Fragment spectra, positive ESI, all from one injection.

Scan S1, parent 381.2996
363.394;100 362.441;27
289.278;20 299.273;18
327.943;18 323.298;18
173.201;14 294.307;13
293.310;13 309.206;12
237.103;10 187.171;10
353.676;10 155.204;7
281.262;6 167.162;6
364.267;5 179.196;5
Ion formula probably C21H42NaO4+. Another ion of the same compound would help confirm this. Much of the strong signal is not assigned to this ion. Eluted at 12.0 min.

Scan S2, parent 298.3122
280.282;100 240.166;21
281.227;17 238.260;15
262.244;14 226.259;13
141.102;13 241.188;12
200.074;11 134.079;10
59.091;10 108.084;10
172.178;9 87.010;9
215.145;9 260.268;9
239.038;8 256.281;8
Ion formula probably C19H40NO+. Much of the strong signal is not assigned to this ion. Eluted at 12.0 min.

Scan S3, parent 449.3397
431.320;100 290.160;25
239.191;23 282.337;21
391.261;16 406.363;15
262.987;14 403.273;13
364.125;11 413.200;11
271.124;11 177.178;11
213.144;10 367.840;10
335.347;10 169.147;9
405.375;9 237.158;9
Ion formula probably C26H45N2O4+. This scan alone may not settle the call. Much of the strong signal is not assigned to this ion. Eluted at 12.0 min.

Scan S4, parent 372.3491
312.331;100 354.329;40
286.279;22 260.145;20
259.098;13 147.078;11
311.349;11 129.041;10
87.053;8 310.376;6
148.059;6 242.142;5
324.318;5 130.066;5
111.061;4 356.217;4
Ion formula probably C22H46NO3+. Much of the strong signal is not assigned to this ion. Eluted at 12.1 min.

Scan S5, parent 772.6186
133.087;100 [C6H13O3+] 177.113;27 [C8H17O4+]
184.075;17 [C9H12O4+•] 117.091;12 [C6H13O2+]
97.102;8 [C7H13+] 111.117;7 [C8H15+]
99.117;5 [C7H15+] 125.133;4 [C9H17+]
Tentatively CCCCCCCCCCCCCCCCCCOCCOCCOCCOCCOCCOCCOCCOCCOCCOCCOCCO or a related isomer (C40H82O12, [M+NH4]+). Eluted at 12.1 min.
Chance of each structure for C40H82O12 [M+NH4]+: CCCCCCCCCCCCCCCCCCOCCOCCOCCOCCOCCOCCOCCOCCOCCOCCOCCO 0.59 | other 0.41

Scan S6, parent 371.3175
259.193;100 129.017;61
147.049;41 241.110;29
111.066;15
Ion formula probably C22H43O4+. Eluted at 12.2 min.

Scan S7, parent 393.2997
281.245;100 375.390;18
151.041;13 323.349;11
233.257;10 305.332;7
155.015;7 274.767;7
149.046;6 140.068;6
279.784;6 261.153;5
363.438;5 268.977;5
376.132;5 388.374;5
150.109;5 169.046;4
Ion formula C22H42NaO4+; adduct and structure open. Another ion of the same compound would help confirm this. Eluted at 12.2 min.

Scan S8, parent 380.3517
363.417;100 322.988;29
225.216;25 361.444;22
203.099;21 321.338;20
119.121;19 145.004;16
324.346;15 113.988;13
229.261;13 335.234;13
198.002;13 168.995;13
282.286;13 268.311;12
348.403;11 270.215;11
Ion formula probably C22H47NNaO2+. Another ion of the same compound would help confirm this. Much of the strong signal is not assigned to this ion. Eluted at 12.2 min.

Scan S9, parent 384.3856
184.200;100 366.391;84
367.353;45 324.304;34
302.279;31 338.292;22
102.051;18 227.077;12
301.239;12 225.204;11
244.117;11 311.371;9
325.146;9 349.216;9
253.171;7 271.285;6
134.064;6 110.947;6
Ion formula probably C24H50NO2+. Much of the strong signal is not assigned to this ion. Eluted at 12.2 min.

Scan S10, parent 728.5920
133.087;100 177.113;37
97.102;14 [C7H13+] 117.092;13 [C6H13O2+]
111.117;8 [C8H15+] 131.070;4 [C6H11O3+]
Tentatively CCCCCCCCCCCCCCCCCCOCCOCCOCCOCCOCCOCCOCCOCCOCCOCCO or a related isomer (C38H78O11, [M+NH4]+). Eluted at 12.3 min.
Chance of each structure for C38H78O11 [M+NH4]+: CCCCCCCCCCCCCCCCCCOCCOCCOCCOCCOCCOCCOCCOCCOCCOCCO 0.62 | other 0.38

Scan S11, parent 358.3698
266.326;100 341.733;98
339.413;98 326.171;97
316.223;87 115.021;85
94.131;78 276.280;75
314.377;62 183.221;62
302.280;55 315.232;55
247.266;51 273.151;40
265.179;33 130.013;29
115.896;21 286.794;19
Ion formula probably C22H48NO2+. Eluted at 12.3 min.

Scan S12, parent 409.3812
238.254;100 [C16H32N+] 327.301;17 [C19H39N2O2+ loss of C6H10]
284.296;15 [C18H38NO+] 140.145;4 [C9H18N+]
Ion formula probably C25H49N2O2+. Eluted at 12.4 min.

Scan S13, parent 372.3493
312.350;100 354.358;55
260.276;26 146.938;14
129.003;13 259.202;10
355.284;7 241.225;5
Ion formula probably C22H46NO3+. Much of the strong signal is not assigned to this ion. Eluted at 12.4 min.

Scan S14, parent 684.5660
133.087;100 177.113;28
97.102;12 [C7H13+] 117.092;9 [C6H13O2+]
111.117;7 [C8H15+] 99.117;5 [C7H15+]
221.140;4
Tentatively CCCCCCCCCCCCCCCCCCOCCOCCOCCOCCOCCOCCOCCOCCOCCO or a related isomer (C36H74O10, [M+NH4]+). Eluted at 12.5 min.
Chance of each structure for C36H74O10 [M+NH4]+: CCCCCCCCCCCCCCCCCCOCCOCCOCCOCCOCCOCCOCCOCCOCCO 0.60 | other 0.40

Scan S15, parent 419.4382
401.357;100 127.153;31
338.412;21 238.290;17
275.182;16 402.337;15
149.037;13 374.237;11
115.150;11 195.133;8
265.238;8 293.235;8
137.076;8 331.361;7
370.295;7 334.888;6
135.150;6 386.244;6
Ion formula probably C28H55N2+. Eluted at 12.5 min.

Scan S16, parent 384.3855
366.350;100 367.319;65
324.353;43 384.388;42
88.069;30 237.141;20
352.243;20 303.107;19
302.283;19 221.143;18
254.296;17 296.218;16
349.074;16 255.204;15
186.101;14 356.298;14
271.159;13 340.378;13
Ion formula C24H50NO2+; adduct and structure open. Much of the strong signal is not assigned to this ion. Eluted at 12.6 min.

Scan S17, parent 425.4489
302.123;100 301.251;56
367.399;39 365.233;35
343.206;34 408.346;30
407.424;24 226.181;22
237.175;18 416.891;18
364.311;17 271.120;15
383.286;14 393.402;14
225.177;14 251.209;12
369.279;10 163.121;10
Ion formula probably C27H57N2O+. This scan alone may not settle the call. Much of the strong signal is not assigned to this ion. Eluted at 12.6 min.

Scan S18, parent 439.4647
239.238;100 [C16H31O+] 257.275;54
240.196;42 421.415;10
422.428;5
Likely formula C28H58N2O ([M+H]+, ion C28H59N2O+). This scan alone may not settle the call. Eluted at 12.6 min.

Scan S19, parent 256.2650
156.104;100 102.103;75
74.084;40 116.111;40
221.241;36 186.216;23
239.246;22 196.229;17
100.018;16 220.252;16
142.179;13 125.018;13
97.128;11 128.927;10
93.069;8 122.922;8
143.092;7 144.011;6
Ion formula probably C16H34NO+. This scan alone may not settle the call. Much of the strong signal is not assigned to this ion. Eluted at 12.7 min.

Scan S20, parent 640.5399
133.087;100 177.113;32
97.102;13 [C7H13+] 117.092;8 [C6H13O2+]
111.118;6 [C8H15+] 221.141;5
99.118;4 [C7H15+]
Tentatively CCCCCCCCCCCCCCCCCCOCCOCCOCCOCCOCCOCCOCCOCCO or a related isomer (C34H70O9, [M+NH4]+). Eluted at 12.7 min.
Chance of each structure for C34H70O9 [M+NH4]+: CCCCCCCCCCCCCCCCCCOCCOCCOCCOCCOCCOCCOCCOCCO 0.66 | other 0.34

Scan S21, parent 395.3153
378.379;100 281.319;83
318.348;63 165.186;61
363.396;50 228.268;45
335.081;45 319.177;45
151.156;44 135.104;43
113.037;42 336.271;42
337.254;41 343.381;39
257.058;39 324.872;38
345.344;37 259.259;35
Ion formula probably C22H44NaO4+. Another ion of the same compound would help confirm this. Eluted at 12.8 min.

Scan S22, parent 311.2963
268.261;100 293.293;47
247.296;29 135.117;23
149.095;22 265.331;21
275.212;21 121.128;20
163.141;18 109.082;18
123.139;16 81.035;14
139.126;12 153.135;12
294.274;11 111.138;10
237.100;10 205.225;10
Ion formula probably C20H39O2+. This scan alone may not settle the call. Much of the strong signal is not assigned to this ion. Eluted at 12.8 min.

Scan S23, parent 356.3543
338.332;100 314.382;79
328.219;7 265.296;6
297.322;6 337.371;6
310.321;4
Ion formula probably C22H46NO2+. Much of the strong signal is not assigned to this ion. Eluted at 12.8 min.

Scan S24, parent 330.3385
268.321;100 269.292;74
Ion formula probably C20H44NO2+. This scan alone may not settle the call. Eluted at 12.8 min.

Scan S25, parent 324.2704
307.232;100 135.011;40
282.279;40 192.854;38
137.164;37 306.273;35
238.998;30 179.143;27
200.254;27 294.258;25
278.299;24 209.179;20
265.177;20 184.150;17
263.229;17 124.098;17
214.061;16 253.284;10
Ion formula probably C23H34N+. This scan alone may not settle the call. Much of the strong signal is not assigned to this ion. Eluted at 12.9 min.

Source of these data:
Source: Homo sapiens
Acquired on: LTQ Orbitrap Velos
Strain: HEK293T
Material: cells
Time: 48 h
Data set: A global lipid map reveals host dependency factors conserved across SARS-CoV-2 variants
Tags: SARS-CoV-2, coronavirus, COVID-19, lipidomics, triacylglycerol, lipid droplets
